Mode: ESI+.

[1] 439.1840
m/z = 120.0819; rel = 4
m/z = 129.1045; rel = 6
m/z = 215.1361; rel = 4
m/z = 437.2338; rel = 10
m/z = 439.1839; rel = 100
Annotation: Ion formula C22H28N2NaO6+; adduct and structure open. This ion alone may not settle the call. Elutes at 183 s.

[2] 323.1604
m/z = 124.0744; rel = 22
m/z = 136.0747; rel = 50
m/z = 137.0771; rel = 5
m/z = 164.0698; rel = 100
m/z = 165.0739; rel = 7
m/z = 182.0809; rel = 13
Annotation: Ion formula probably C16H23N2O5+. Elutes at 188 s.
Peaks: 124.0744: C7H10NO+; 136.0747: C8H10NO+; 164.0698: C9H10NO2+; 182.0809: C9H12NO3+

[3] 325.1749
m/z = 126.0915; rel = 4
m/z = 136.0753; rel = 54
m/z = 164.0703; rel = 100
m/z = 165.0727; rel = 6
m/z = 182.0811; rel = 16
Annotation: Ion formula probably C16H25N2O5+. This spectrum alone may not be enough to confirm it. Elutes at 205 s.
Peaks: 126.0915: C7H12NO+; 136.0753: C8H10NO+; 164.0703: C9H10NO2+; 182.0811: C9H12NO3+

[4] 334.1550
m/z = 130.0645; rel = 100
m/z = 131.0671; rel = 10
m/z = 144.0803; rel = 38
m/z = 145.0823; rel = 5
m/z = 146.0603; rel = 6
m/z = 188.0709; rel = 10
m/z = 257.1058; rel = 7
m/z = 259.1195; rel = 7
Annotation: [M+H]+ of C20H19N3O2; best candidate, uncertain: O=C(O)C(Cc1c[nH]c2ccccc12)NCc1c[nH]c2ccccc12. Likely class: Indoles and derivatives. Elutes at 224 s.
Structure candidates for C20H19N3O2 [M+H]+, most likely first: 65% O=C(O)C(Cc1c[nH]c2ccccc12)NCc1c[nH]c2ccccc12; 35% none of these
Peaks: 130.0645: C9H8N+; 144.0803: C10H10N+; 146.0603: C9H8NO+; 188.0709: C11H10NO2+; 257.1058: C18H13N2+

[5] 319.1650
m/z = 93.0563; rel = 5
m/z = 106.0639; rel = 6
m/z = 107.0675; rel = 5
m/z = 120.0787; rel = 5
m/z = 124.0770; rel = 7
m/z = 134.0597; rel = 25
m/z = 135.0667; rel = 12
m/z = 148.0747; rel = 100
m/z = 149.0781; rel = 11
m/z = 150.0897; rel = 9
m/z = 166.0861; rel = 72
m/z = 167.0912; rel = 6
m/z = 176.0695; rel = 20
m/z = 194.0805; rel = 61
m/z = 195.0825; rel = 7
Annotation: Likely formula C17H22N2O4 ([M+H]+, ion C17H23N2O4+). Elutes at 228 s.
Peaks: 106.0639: C7H8N+; 134.0597: C8H8NO+; 135.0667: C8H9NO+•; 148.0747: C9H10NO+; 150.0897: C9H12NO+; 166.0861: C9H12NO2+; 176.0695: C10H10NO2+; 194.0805: C10H12NO3+

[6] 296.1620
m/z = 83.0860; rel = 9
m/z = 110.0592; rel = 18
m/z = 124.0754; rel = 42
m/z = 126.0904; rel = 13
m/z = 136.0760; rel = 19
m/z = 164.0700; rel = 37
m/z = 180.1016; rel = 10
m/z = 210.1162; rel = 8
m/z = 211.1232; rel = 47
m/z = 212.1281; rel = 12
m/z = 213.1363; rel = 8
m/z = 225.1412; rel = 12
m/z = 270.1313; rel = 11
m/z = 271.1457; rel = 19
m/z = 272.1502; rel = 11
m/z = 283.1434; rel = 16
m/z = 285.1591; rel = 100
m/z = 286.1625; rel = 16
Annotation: Low-mass fragments fit 136.0760 C8H10NO+, 83.0860 C6H11+. Possible markers: 136.0760 (tyrosine immonium). No confident formula. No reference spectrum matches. Elutes at 246 s.

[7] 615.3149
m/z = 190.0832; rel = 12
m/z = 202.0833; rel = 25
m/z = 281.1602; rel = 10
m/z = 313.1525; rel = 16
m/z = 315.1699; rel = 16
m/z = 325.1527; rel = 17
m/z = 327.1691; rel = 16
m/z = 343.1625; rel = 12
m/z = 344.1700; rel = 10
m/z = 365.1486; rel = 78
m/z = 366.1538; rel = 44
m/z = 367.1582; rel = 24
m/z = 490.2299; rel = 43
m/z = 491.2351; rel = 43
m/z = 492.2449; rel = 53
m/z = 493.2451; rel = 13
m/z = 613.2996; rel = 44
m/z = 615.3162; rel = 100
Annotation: [M+Na]+ of C33H44N4O6; best candidate, uncertain: Urobilinogen, CCC1=C(C)C(Cc2[nH]c(Cc3[nH]c(CC4NC(=O)C(C)=C4CC)c(C)c3CCC(=O)O)c(CCC(=O)O)c2C)NC1=O. Likely class: Tetrapyrroles and derivatives. Elutes at 248 s.
Structure candidates for C33H44N4O6 [M+Na]+, most likely first: 62% Urobilinogen, CCC1=C(C)C(Cc2[nH]c(Cc3[nH]c(CC4NC(=O)C(C)=C4CC)c(C)c3CCC(=O)O)c(CCC(=O)O)c2C)NC1=O; 5% CCC1=C(C)C(Cc2[nH]c(Cc3[nH]c(CC4NC(=O)C(CC)=C4C)c(C)c3CCC(=O)O)c(CCC(=O)O)c2C)NC1=O; 33% none of these
Peaks: 190.0832: C9H13NNaO2+; 202.0833: C10H13NNaO2+; 615.3162: precursor

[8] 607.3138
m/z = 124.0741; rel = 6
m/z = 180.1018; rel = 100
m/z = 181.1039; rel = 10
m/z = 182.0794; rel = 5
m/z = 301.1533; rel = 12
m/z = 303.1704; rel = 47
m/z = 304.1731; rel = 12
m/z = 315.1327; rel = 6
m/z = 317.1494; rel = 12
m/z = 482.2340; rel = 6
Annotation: Likely formula C33H42N4O7 ([M+H]+, ion C33H43N4O7+). Likely class: Tetrapyrroles and derivatives. Elutes at 261 s.
Peaks: 180.1018: C10H14NO2+; 301.1533: C17H21N2O3+; 303.1704: C17H23N2O3+; 315.1327: C17H19N2O4+; 317.1494: C17H21N2O4+; 482.2340: C31H32NO4+

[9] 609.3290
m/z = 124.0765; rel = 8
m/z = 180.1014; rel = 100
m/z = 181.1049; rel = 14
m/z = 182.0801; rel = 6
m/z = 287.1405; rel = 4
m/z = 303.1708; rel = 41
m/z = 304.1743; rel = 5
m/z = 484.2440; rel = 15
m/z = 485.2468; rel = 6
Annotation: Likely formula C33H44N4O7 ([M+H]+, ion C33H45N4O7+). Likely class: Tetrapyrroles and derivatives. Elutes at 270 s.
Structure candidates for C33H44N4O7 [M+H]+, most likely first: 30% CCC1=C(C)C(Cc2[nH]c(Cc3[nH]c(CC4NC(=O)C(C)=C4CCO)c(C)c3CCC(=O)O)c(CCC(=O)O)c2C)NC1=O; 4% CC=C1C(=O)NC(Cc2[nH]c(Cc3[nH]c(=CC4NC(=O)C(C)C4CC)c(=CO)c3CCC(=O)O)c(CCC(=O)O)c2C)C1C; 4% CCC1C(=O)NC(Cc2[nH]c(Cc3[nH]c(C=C4NC(=O)C(C)C4CC)c(C)c3CCC(=O)O)c(CCC(=O)O)c2C)C1=CO; 62% none of these
Peaks: 124.0765: C7H10NO+; 180.1014: C10H14NO2+; 182.0801: C9H12NO3+; 303.1708: C17H23N2O3+

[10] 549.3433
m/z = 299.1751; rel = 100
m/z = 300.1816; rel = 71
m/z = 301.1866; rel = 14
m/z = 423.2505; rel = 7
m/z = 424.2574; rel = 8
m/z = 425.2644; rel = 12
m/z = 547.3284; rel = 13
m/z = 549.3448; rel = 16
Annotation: Likely formula C32H44N4O4 ([M+H]+, ion C32H45N4O4+). Likely class: Tetrapyrroles and derivatives. This scan alone may not settle the call. Elutes at 275 s.
Peaks: 299.1751: C18H23N2O2+; 300.1816: C18H24N2O2+•; 423.2505: C27H35O4+; 424.2574: C25H34N3O3+; 425.2644: C27H37O4+; 549.3448: precursor

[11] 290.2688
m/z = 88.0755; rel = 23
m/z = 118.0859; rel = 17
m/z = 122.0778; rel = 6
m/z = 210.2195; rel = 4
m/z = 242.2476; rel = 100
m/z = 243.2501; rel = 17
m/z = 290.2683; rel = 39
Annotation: Likely formula C16H35NO3 ([M+H]+, ion C16H36NO3+). Likely class: Organonitrogen compounds. Elutes at 322 s.
Structure candidates for C16H35NO3 [M+H]+, most likely first: 46% N,N-bis(2-hydroxyethyl)dodecan-1-amine oxide, CCCCCCCCCCCC[N+]([O-])(CCO)CCO; 54% none of these
Peaks: 88.0755: C4H10NO+; 118.0859: C5H12NO2+; 210.2195: C14H28N+; 242.2476: C15H32NO+; 290.2683: precursor

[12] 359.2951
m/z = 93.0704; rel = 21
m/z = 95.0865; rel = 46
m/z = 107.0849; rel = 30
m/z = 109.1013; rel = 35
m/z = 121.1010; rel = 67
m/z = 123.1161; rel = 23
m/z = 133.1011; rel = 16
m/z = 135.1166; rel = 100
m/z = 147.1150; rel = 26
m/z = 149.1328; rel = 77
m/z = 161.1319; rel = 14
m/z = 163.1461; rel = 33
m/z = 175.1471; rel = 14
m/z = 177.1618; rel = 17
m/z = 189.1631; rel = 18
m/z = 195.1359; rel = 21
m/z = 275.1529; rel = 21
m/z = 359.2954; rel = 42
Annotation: [M+H-H2O]+ of C24H40O3; best candidate, uncertain: Lithocholic acid, CC(CCC(=O)O)C1CCC2C3CCC4CC(O)CCC4(C)C3CCC12C. Likely class: Steroids and steroid derivatives. Elutes at 415 s.
Structure candidates for C24H40O3 [M+H-H2O]+, most likely first: 59% Lithocholic acid, CC(CCC(=O)O)C1CCC2C3CCC4CC(O)CCC4(C)C3CCC12C; 4% CC(CCC(=O)O)C1CCC2C3CCC4CCCC(O)C4(C)C3CCC12C; 3% 7alpha-Hydroxy-5beta-cholan-24-oic Acid, CC(CCC(=O)O)C1CCC2C3C(O)CC4CCCCC4(C)C3CCC12C; 34% none of these
Peaks: 93.0704: C7H9+; 107.0849: C8H11+; 109.1013: C8H13+; 121.1010: C9H13+; 123.1161: C9H15+; 133.1011: C10H13+; 135.1166: C10H15+; 149.1328: C11H17+; 161.1319: C12H17+; 175.1471: C13H19+; 177.1618: C13H21+; 189.1631: C14H21+; 195.1359: C12H19O2+; 359.2954: precursor

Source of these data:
Organism: Homo sapiens
Acquired on: impact
Run details: clinical group: Crohn's disease; treatment: surgery (ileocolonic resection or colectomy); material: feces
Title: SEED Grants - IBD Fecal
